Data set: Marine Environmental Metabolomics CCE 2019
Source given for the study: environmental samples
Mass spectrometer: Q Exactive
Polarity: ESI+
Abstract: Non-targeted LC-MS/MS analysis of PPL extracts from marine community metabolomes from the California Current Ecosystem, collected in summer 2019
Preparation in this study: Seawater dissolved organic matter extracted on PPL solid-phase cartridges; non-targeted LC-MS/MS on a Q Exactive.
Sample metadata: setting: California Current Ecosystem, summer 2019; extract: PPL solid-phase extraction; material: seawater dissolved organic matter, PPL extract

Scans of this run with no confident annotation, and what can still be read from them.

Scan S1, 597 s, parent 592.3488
592.345 19 C32H50NO9+ (precursor)
556.357 19
554.357 13
518.384 100
444.347 11
352.252 11
334.242 15
190.071 51 C7H12NO5+
184.073 16 C9H12O4+•
144.066 62 C6H10NO3+
134.081 23 C5H12NO3+
133.102 11
130.050 38 C5H8NO3+
121.101 11 C9H13+
119.086 11 C9H11+
107.086 13 C8H11+
95.086 19 C7H11+
81.071 12 C6H9+
Assignment: Best ion formula, uncertain: C32H50NO9+. This scan alone may not settle the call.

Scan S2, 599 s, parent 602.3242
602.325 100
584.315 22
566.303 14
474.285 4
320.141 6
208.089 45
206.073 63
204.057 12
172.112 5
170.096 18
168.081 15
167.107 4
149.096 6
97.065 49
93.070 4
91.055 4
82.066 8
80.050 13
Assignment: Formula candidates: C33H49NO7P+ (94% of fragment height). If C33H49NO7P+: assigned ions: 584.315 C33H47NO6P+, 566.303 C33H45NO5P+, 170.096 C12H12N+, 168.081 C12H10N+, 167.107 C10H15O2+, 149.096 C10H13O+, 97.065 C6H9O+, 93.070 C7H9+, 91.055 C7H7+, 82.066 C5H8N+, 80.050 C5H6N+. Neutral losses: H2O to 584.315.

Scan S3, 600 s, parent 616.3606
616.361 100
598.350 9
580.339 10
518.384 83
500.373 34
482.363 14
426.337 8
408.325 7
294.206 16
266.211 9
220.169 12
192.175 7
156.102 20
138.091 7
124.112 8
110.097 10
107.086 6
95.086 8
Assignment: Best ion formula, uncertain: C31H55NO9P+. This ion alone may not settle the call.

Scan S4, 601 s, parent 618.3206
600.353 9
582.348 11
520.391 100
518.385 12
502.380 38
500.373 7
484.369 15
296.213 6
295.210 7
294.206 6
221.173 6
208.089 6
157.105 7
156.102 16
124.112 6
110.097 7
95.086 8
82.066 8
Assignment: Neutral losses: HCl to 582.348. By mass alone: 156.102 C8H14NO2+, 124.112 C8H14N+, 110.097 C7H12N+, 95.086 C7H11+, 82.066 C5H8N+.

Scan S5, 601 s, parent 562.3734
562.375 78 C32H52NO7+ (precursor)
275.201 15 C18H27O2+
252.124 13 C13H18NO4+
196.097 9 C10H14NO3+
189.127 10 C13H17O+
161.096 11 C11H13O+
145.101 9
133.102 9
132.102 25 C6H14NO2+
123.081 8 C8H11O+
119.086 11 C9H11+
107.086 15 C8H11+
105.070 10 C8H9+
104.107 100 C5H14NO+
95.086 13 C7H11+
95.050 10 C6H7O+
93.070 11 C7H9+
81.070 13 C6H9+
Assignment: Best ion formula, uncertain: C32H52NO7+.

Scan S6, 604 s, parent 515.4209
471.431 100 C31H55N2O+
443.241 41
403.368 20 C26H47N2O+
157.101 12
149.097 12 C10H13O+
145.101 17
133.102 15
131.118 53 C6H15N2O+
121.102 17 C9H13+
119.086 18 C9H11+
114.092 65 C6H12NO+
109.102 15 C8H13+
107.086 23 C8H11+
105.070 16 C8H9+
95.086 29 C7H11+
95.050 12 C6H7O+
93.070 18 C7H9+
81.071 22 C6H9+
Assignment: Ion C32H55N2O3+, likely [M+H]+ of C32H54N2O3; structure open.

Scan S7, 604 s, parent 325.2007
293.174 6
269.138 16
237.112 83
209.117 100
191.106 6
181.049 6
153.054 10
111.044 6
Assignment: Composition C18H29O5+; not identified further. This scan alone may not settle the call.

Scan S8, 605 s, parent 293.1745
293.175 4 C17H25O4+ (precursor)
265.180 5 C16H25O3+
237.112 100 C13H17O4+
219.102 13 C13H15O3+
209.117 81 C12H17O3+
195.102 7 C11H15O3+
191.107 24 C12H15O2+
181.122 6 C11H17O2+
181.050 30 C9H9O4+
163.112 5 C11H15O+
163.039 4 C9H7O3+
153.055 18 C8H9O3+
125.060 5 C7H9O2+
111.044 9 C6H7O2+
Assignment: Ion C17H25O4+, likely [M+H]+ of C17H24O4; structure open.

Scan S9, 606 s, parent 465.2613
447.252 14 C22H40O7P+
311.258 100
159.117 15 C12H15+
157.101 17
155.010 41 C3H8O5P+
149.096 15 C10H13O+
145.101 15
135.117 18 C10H15+
133.101 16
131.086 14 C10H11+
121.101 25 C9H13+
119.086 18 C9H11+
109.101 22 C8H13+
107.086 22 C8H11+
98.985 15 H4O4P+
95.086 27 C7H11+
93.070 22 C7H9+
81.071 29 C6H9+
Assignment: Best ion formula, uncertain: C22H42O8P+. Likely class: Glycerophospholipids. This scan alone may not settle the call.

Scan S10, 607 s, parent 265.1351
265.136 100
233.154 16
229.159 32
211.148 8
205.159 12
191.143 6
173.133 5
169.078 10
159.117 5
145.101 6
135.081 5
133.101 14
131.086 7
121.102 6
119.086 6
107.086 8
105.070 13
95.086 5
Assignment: Neutral losses: HCl to 229.159. By mass alone: 173.133 C13H17+, 159.117 C12H15+, 135.081 C9H11O+, 131.086 C10H11+, 121.102 C9H13+, 119.086 C9H11+, 107.086 C8H11+, 105.070 C8H9+, 95.086 C7H11+.

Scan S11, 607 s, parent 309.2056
273.185 21 C18H25O2+
259.171 20 C17H23O2+
235.112 100
221.116 22
173.133 21 C13H17+
171.116 20
159.117 20 C12H15+
147.117 20 C11H15+
137.096 20 C9H13O+
133.101 25
121.101 26 C9H13+
119.086 28 C9H11+
109.102 36 C8H13+
107.086 33 C8H11+
105.070 19 C8H9+
95.086 36 C7H11+
93.071 18 C7H9+
81.071 56 C6H9+
Assignment: Ion C18H29O4+, likely [M+H]+ of C18H28O4; structure open.

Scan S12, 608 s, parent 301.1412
301.144 79 C16H22NaO4+ (precursor)
283.170 58
269.155 100
269.129 63
241.158 76
227.143 65 C16H19O+
199.112 44 C14H15O+
171.117 50 C13H15+
161.096 47 C11H13O+
159.117 44 C12H15+
157.101 49
145.101 43
143.086 42 C11H11+
133.101 65
119.086 75 C9H11+
105.070 42 C8H9+
95.086 48 C7H11+
93.070 42 C7H9+
Assignment: Ion C16H22NaO4+, likely [M+Na]+ of C16H22O4; structure open.

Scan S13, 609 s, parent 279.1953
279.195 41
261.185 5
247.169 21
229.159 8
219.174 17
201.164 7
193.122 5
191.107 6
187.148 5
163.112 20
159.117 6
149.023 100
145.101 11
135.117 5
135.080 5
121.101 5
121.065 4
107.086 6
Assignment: Composition C17H27O3+; not identified further.

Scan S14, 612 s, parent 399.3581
296.295 100 C19H38NO+
159.117 4 C12H15+
145.101 4
133.101 6
121.101 4 C9H13+
119.086 5 C9H11+
109.102 6 C8H13+
107.086 6 C8H11+
95.086 8 C7H11+
95.050 4 C6H7O+
93.070 4 C7H9+
81.071 5 C6H9+
Assignment: Tentatively pendecamaine, CCCCCCCCCCCCCCCC(=O)NCCC[N+](C)(C)CC(=O)[O-] or a related isomer (C23H46N2O3, [M+H]+). Likely class: Carboxylic acids and derivatives. This scan alone may not settle the call.
Candidates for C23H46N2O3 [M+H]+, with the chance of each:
  0.60 pendecamaine, CCCCCCCCCCCCCCCC(=O)NCCC[N+](C)(C)CC(=O)[O-]
  0.03 Lys-C17:0, CCCCCCCCCCCCCCCCC(=O)NC(CCCCN)C(=O)O (in silico)
  0.37 something else

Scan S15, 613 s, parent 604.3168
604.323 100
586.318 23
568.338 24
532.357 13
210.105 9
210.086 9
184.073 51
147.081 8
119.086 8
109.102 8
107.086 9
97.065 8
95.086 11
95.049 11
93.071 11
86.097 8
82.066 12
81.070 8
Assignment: By mass alone: 119.086 C9H11+, 109.102 C8H13+, 107.086 C8H11+, 97.065 C6H9O+, 95.086 C7H11+, 95.049 C6H7O+, 93.071 C7H9+, 86.097 C5H12N+, 82.066 C5H8N+, 81.070 C6H9+.

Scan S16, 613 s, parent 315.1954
315.196 100 C20H27O3+ (precursor)
297.185 33 C20H25O2+
280.235 47
269.190 29 C19H25O+
257.117 24 C16H17O3+
255.174 26
255.137 26
187.112 25 C13H15O+
157.101 19
145.101 30
135.081 38 C9H11O+
133.101 26
121.102 18 C9H13+
119.086 21 C9H11+
109.102 30 C8H13+
107.086 24 C8H11+
95.086 23 C7H11+
81.071 18 C6H9+
Assignment: Composition C20H27O3+; not identified further.

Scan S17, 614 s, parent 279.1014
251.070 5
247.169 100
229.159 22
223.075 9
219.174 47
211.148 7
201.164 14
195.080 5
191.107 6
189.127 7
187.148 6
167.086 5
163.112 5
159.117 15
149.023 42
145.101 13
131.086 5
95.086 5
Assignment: Composition C18H15O3+; not identified further. This scan alone may not settle the call. Some main peaks are unassigned, so the spectrum may be mixed.

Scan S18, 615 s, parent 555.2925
555.290 8 C25H48O11P+ (precursor)
313.273 67
239.237 8 C16H31O+
155.010 100 C3H8O5P+
145.102 8
133.101 7
123.081 7 C8H11O+
121.101 8 C9H13+
109.102 13 C8H13+
98.985 32 H4O4P+
97.102 7 C7H13+
95.086 20 C7H11+
95.050 8 C6H7O+
91.055 8 C7H7+
85.102 7 C6H13+
83.086 12 C6H11+
81.070 15 C6H9+
81.034 8 C5H5O+
Assignment: Probably LPI 16:0, C25H49O12P, as [M+H-H2O]+.

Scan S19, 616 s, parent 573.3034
313.273 100
184.074 12 C9H12O4+•
155.011 16 C3H8O5P+
149.096 11 C10H13O+
145.101 16
133.102 17
133.086 14
131.086 10 C10H11+
119.086 12 C9H11+
109.065 11 C7H9O+
107.086 11 C8H11+
95.086 21 C7H11+
95.050 11 C6H7O+
93.070 17 C7H9+
91.055 17 C7H7+
89.060 26 C4H9O2+
85.102 11 C6H13+
81.071 17 C6H9+
Assignment: Best ion formula, uncertain: C25H50O12P+.

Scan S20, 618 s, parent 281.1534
281.154 74 C19H21O2+ (precursor)
263.143 95 C19H19O+
249.184 15
249.149 45
235.148 20 C18H19+
207.138 28
203.180 10
175.075 100 C11H11O2+
165.091 11 C10H13O2+
161.133 17 C12H17+
147.117 11 C11H15+
137.060 11 C8H9O2+
133.102 9
119.086 13 C9H11+
109.102 10 C8H13+
107.086 9 C8H11+
105.034 17 C7H5O+
95.086 12 C7H11+
Assignment: Ion C19H21O2+, likely [M+H]+ of C19H20O2; structure open.

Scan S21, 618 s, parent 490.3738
490.373 94 C26H52NO7+ (precursor)
132.102 20 C6H14NO2+
104.107 100 C5H14NO+
Assignment: [M+H]+ of C26H51NO7; probably LDGCC 16:0, CCCCCCCCCCCCCCCC(=O)OCC(O)COC(OCC[N+](C)(C)C)C(=O)[O-] or a near isomer.
Candidates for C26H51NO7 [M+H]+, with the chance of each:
  0.84 LDGCC 16:0, CCCCCCCCCCCCCCCC(=O)OCC(O)COC(OCC[N+](C)(C)C)C(=O)[O-]
  0.16 something else

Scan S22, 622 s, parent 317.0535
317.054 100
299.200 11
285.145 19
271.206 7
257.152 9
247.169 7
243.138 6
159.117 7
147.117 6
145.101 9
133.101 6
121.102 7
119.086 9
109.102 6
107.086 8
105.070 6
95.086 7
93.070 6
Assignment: By mass alone: 109.102 C8H13+, 107.086 C8H11+, 105.070 C8H9+, 95.086 C7H11+, 93.070 C7H9+.

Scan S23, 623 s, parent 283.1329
283.133 100 C18H19O3+ (precursor)
265.159 29
237.164 25
223.149 42
209.132 20 C16H17+
195.117 21 C15H15+
183.117 18 C14H15+
171.116 21
145.101 19
133.101 21
131.085 19 C10H11+
121.101 23 C9H13+
119.086 22 C9H11+
114.962 53
109.101 19 C8H13+
107.086 23 C8H11+
95.086 30 C7H11+
81.071 34 C6H9+
Assignment: Best ion formula, uncertain: C18H19O3+.

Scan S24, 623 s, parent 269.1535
269.154 100 C18H21O2+ (precursor)
254.130 9 C17H18O2+•
251.144 9 C18H19O+
227.143 11 C16H19O+
223.148 13
209.133 13 C16H17+
181.100 8
159.117 7 C12H15+
145.101 8
133.101 7
131.086 6 C10H11+
121.101 7 C9H13+
119.086 7 C9H11+
109.102 7 C8H13+
109.065 8 C7H9O+
107.086 7 C8H11+
95.086 11 C7H11+
81.070 8 C6H9+
Assignment: Composition C18H21O2+; not identified further.

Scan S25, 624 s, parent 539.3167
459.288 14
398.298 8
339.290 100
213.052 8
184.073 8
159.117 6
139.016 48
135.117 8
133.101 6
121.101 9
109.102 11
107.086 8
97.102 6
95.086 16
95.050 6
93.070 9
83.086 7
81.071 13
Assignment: By mass alone: 159.117 C12H15+, 135.117 C10H15+, 121.101 C9H13+, 109.102 C8H13+, 107.086 C8H11+, 97.102 C7H13+, 95.086 C7H11+, 95.050 C6H7O+, 93.070 C7H9+, 83.086 C6H11+, 81.071 C6H9+.
